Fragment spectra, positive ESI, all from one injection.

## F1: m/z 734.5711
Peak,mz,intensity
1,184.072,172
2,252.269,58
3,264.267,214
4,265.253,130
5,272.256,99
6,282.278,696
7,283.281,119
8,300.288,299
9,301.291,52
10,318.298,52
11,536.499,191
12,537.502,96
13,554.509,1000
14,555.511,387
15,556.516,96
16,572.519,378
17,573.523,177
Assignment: Ion formula probably C40H80NO10+. A better scan would help confirm this. Confidence 0.66. Eluted at 9.3 min.
Assigned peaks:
  572.519 C34H70NO5+
  554.509 C34H68NO4+
  537.502 C38H65O+
  536.499 C34H66NO3+
  318.298 C18H40NO3+
  300.288 C18H38NO2+
  282.278 C18H36NO+
  272.256 C16H34NO2+
  265.253 C18H33O+
  264.267 C18H34N+
  252.269 C17H34N+

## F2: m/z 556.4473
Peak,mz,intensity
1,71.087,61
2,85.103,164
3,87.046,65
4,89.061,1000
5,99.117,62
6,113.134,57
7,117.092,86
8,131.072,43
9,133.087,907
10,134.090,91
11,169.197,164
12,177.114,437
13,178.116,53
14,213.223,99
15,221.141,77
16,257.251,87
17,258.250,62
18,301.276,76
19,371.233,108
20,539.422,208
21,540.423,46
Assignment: Tentatively Octaethylene glycol monododecyl ether, CCCCCCCCCCCCOCCOCCOCCOCCOCCOCCOCCOCCO or a related isomer (C28H58O9, [M+NH4]+). Class: Organooxygen compounds. Confidence 0.57. Eluted at 7.4 min.
Assigned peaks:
  301.276 C18H37O3+
  213.223 C14H29O+
  177.114 C8H17O4+
  169.197 C12H25+
  133.087 C6H13O3+
  117.092 C6H13O2+
  99.117 C7H15+
  89.061 C4H9O2+
  85.103 C6H13+
  71.087 C5H11+
Possible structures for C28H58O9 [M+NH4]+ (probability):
  Octaethylene glycol monododecyl ether, CCCCCCCCCCCCOCCOCCOCCOCCOCCOCCOCCOCCO (57%)
  other (43%)

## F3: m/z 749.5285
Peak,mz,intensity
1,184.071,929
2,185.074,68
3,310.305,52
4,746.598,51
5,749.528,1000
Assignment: Ion formula probably C43H75NO7P+. The selected precursor is its M+1 isotope peak. Confidence 0.55. Eluted at 8.6 min.

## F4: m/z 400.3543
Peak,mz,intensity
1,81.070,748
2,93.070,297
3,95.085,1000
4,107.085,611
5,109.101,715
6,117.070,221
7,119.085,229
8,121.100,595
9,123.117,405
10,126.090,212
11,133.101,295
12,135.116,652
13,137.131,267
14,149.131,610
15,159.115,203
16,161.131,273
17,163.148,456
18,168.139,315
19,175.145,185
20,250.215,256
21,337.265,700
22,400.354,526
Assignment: Ion formula probably C27H46NO+. Confidence 0.80. Eluted at 9.5 min.
Assigned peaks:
  400.354 C27H46NO+ precursor
  250.215 C16H28NO+
  168.139 C10H18NO+
  163.148 C12H19+
  161.131 C12H17+
  159.115 C12H15+
  149.131 C11H17+
  137.131 C10H17+
  135.116 C10H15+
  133.101 C10H13+
  126.090 C7H12NO+
  123.117 C9H15+
  121.100 C9H13+
  119.085 C9H11+
  117.070 C9H9+
  109.101 C8H13+
  107.085 C8H11+
  95.085 C7H11+
  93.070 C7H9+
  81.070 C6H9+
Possible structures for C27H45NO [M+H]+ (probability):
  CC(C)CCCC(C)C1CCC2C3C(C)CC4NC(=O)C=CC4(C)C3CCC12C (6%)
  Spirosolane, CC1CCC2(NC1)OC1CC3C4CCC5CCCCC5(C)C4CCC3(C)C1C2C (4%)
  other (90%)

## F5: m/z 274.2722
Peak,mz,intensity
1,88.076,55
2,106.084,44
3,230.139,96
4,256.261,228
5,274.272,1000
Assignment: Likely formula C16H35NO2 ([M+H]+, ion C16H36NO2+). Confidence 0.86. Eluted at 9.5 min.
Assigned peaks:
  274.272 C16H36NO2+ precursor
  256.261 C16H34NO+ (loss of H2O)
  88.076 C4H10NO+
Possible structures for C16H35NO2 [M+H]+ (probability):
  Lauryldiethanolamine, CCCCCCCCCCCCN(CCO)CCO (44%)
  other (56%)

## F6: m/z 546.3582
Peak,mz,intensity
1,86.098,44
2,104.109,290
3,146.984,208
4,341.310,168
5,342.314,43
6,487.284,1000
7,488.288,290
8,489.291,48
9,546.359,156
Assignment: A weak lead: LPC 18:0, C26H54NO7P, [M+Na]+. Confidence 0.59. Eluted at 7.3 min.
Assigned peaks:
  546.359 C26H54NNaO7P+ precursor
  487.284 C23H45NaO7P+ (loss of C3H9N)
  146.984 C4H4O4P+
  104.109 C5H14NO+
  86.098 C5H12N+

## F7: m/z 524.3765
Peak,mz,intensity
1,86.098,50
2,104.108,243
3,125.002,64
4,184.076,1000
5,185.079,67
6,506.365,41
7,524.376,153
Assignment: Ion formula probably C26H55NO7P+. A better scan would help confirm this. Confidence 0.70. Eluted at 7.3 min.
Assigned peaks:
  524.376 C26H55NO7P+ precursor
  506.365 C26H53NO6P+ (loss of H2O)
  184.076 C12H10NO+
  125.002 C2H6O4P+
  104.108 C5H14NO+
  86.098 C5H12N+

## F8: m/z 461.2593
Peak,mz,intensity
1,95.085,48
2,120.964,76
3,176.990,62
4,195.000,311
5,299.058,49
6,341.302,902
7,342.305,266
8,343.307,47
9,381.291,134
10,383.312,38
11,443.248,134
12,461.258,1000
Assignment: Composition C21H43NaO7P+; not identified further. Eluted at 7.8 min.

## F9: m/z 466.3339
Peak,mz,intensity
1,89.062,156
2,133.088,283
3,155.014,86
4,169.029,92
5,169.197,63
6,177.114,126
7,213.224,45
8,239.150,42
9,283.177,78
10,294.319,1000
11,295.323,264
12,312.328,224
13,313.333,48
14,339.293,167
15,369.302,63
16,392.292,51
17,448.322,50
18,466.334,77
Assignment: Ion formula probably C23H49NO6P+. A better scan would help confirm this. Eluted at 7.3 min.

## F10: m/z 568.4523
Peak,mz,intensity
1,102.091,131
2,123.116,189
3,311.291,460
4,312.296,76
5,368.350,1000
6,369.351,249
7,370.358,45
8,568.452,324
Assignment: Likely formula C33H61NO6 ([M+H]+, ion C33H62NO6+). A better scan would help confirm this. Confidence 0.72. Eluted at 7.7 min.
Assigned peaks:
  568.452 C33H62NO6+ precursor
  368.350 C23H46NO2+
  311.291 C20H39O2+
  123.116 C9H15+
  102.091 C5H12NO+
Possible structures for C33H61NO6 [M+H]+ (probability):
  CCCCCCCCCCCCCCCCCC(=O)OCCN1C(C)(C)CC(OC(=O)CCC(=O)O)CC1(C)C (in silico) (16%)
  other (84%)

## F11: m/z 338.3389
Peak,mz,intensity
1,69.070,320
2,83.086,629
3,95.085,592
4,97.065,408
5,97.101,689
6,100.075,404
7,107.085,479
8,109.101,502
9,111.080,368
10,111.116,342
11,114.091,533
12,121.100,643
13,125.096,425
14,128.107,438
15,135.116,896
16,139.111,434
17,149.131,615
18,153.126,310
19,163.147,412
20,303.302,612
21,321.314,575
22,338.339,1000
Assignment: Ion formula probably C22H44NO+. Confidence 0.80. Eluted at 9.2 min.
Assigned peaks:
  338.339 C22H44NO+ precursor
  321.314 C22H41O+ (loss of NH3)
  303.302 C22H39+ (loss of H2O + NH3)
  163.147 C12H19+
  153.126 C10H17O+
  149.131 C11H17+
  139.111 C9H15O+
  135.116 C10H15+
  128.107 C7H14NO+
  125.096 C8H13O+
  121.100 C9H13+
  114.091 C6H12NO+
  111.116 C8H15+
  111.080 C7H11O+
  109.101 C8H13+
  107.085 C8H11+
  100.075 C5H10NO+
  97.101 C7H13+
  97.065 C6H9O+
  95.085 C7H11+
  83.086 C6H11+
  69.070 C5H9+

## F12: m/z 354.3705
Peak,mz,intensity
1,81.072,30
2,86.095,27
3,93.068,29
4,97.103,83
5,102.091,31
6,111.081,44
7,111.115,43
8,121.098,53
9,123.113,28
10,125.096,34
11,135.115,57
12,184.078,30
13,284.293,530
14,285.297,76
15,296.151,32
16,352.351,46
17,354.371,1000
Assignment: Ion formula probably C23H48NO+. Confidence 0.66. Eluted at 9.5 min.
Assigned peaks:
  354.371 C23H48NO+ precursor
  284.293 C18H38NO+ (loss of C5H10)
  135.115 C10H15+
  125.096 C8H13O+
  111.115 C8H15+
  111.081 C7H11O+
  102.091 C5H12NO+
  97.103 C7H13+
  93.068 C7H9+
  86.095 C5H12N+

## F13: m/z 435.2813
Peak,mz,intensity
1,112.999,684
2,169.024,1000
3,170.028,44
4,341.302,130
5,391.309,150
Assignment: Likely formula C22H43O6P ([M+H]+, ion C22H44O6P+). Some main peaks are unassigned, so the spectrum may be mixed. Eluted at 8.2 min.

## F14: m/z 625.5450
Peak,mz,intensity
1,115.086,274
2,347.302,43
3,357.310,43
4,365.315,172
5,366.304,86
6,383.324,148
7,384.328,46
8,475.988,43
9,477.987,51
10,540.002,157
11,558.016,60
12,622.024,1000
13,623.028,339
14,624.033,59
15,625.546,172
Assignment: Composition C37H73N2O5+; not identified further. Some main peaks are unassigned, so the spectrum may be mixed. Eluted at 9.1 min.

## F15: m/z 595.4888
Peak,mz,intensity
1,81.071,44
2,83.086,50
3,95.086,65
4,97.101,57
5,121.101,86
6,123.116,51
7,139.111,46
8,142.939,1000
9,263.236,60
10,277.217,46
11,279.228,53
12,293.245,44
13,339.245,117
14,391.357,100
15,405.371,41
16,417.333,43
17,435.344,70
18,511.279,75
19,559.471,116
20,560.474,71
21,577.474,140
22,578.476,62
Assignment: Ion formula probably C36H67O6+. The call may need more than this one scan. Some main peaks are unassigned, so the spectrum may be mixed. Eluted at 9.0 min.

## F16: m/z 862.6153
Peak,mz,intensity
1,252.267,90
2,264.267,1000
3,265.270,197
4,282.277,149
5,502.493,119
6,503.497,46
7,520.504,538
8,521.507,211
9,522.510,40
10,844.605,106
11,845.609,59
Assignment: Probably Hex2Cer 34:1;O2, C46H87NO13, as [M+H]+. Confidence 0.71. Eluted at 9.5 min.
Assigned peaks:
  844.605 C46H86NO12+ (loss of H2O)
  520.504 C34H66NO2+
  502.493 C34H64NO+
  282.277 C18H36NO+
  264.267 C18H34N+
  252.267 C17H34N+

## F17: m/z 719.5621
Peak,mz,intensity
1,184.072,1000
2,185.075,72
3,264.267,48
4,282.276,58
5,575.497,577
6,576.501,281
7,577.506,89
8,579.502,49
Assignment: Likely formula C39H79N2O7P ([M+H]+, ion C39H80N2O7P+). Confidence 0.76. Eluted at 9.6 min.
Assigned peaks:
  282.276 C18H36NO+
  264.267 C18H34N+
  184.072 C5H15NO4P+

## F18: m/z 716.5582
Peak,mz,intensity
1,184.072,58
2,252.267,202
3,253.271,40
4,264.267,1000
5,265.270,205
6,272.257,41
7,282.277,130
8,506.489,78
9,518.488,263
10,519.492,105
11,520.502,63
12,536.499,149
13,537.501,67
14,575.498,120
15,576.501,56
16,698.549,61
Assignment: Probably HexCer 34:1;O3, C40H77NO9, as [M+H]+. Confidence 0.72. Eluted at 9.6 min.
Assigned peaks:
  698.549 C40H76NO8+ (loss of H2O)
  575.498 C37H67O4+
  536.499 C34H66NO3+
  518.488 C34H64NO2+
  506.489 C33H64NO2+
  282.277 C18H36NO+
  272.257 C16H34NO2+
  264.267 C18H34N+
  252.267 C17H34N+

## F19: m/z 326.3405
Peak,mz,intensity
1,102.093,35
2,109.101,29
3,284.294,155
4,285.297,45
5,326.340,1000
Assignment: Ion formula probably C21H44NO+. Confidence 0.84. Eluted at 9.1 min.
Assigned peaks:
  326.340 C21H44NO+ precursor
  284.294 C18H38NO+ (loss of C3H6)
  109.101 C8H13+
Possible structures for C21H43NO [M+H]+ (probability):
  N-propan-2-yloctadecanamide, CCCCCCCCCCCCCCCCCC(=O)NC(C)C (26%)
  16-methyl-N-propan-2-ylheptadecanamide, CC(C)CCCCCCCCCCCCCCC(=O)NC(C)C (14%)
  N-propyloctadecanamide, CCCCCCCCCCCCCCCCCC(=O)NCCC (4%)
  other (56%)

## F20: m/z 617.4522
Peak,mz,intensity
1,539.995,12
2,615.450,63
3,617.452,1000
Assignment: Ion formula probably C34H66O7P+. This ion alone may not settle the call. Eluted at 8.7 min.

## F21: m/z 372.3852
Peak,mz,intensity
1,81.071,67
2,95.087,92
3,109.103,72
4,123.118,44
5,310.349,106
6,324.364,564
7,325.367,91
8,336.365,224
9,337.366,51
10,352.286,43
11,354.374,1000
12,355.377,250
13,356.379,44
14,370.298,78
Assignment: Likely formula C23H49NO2 ([M+H]+, ion C23H50NO2+). A better scan would help confirm this. Confidence 0.92. Eluted at 7.6 min.
Assigned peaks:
  354.374 C23H48NO+ (loss of H2O)
  336.365 C23H46N+ (loss of 2 H2O)
  324.364 C22H46N+ (loss of CH4O2)
  310.349 C21H44N+ (loss of C2H6O2)
  123.118 C9H15+
  95.087 C7H11+
  81.071 C6H9+

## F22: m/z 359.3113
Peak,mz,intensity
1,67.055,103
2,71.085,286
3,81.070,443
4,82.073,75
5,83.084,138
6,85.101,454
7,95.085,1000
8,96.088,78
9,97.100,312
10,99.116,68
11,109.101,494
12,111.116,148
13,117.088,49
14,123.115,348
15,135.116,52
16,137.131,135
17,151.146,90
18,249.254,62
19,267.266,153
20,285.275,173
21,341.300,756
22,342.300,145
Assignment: Probably MG 18:0, C21H42O4, as [M+H]+. Confidence 0.77. Eluted at 8.6 min.
Assigned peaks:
  285.275 C18H37O2+ (loss of C3H6O2)
  267.266 C18H35O+ (loss of C3H8O3)
  151.146 C11H19+
  137.131 C10H17+
  135.116 C10H15+
  123.115 C9H15+
  111.116 C8H15+
  109.101 C8H13+
  99.116 C7H15+
  97.100 C7H13+
  95.085 C7H11+
  85.101 C6H13+
  83.084 C6H11+
  81.070 C6H9+
  71.085 C5H11+
  67.055 C5H7+

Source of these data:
Organism or sample type: Homo sapiens
MS platform: maXis
Study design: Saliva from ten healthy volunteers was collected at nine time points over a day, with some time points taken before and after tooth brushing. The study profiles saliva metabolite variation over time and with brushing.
Material: saliva
Treatment: after tooth brushing
Time: time point 2
Extract: methanol
Dataset: SEED - Saliva Metabolomics
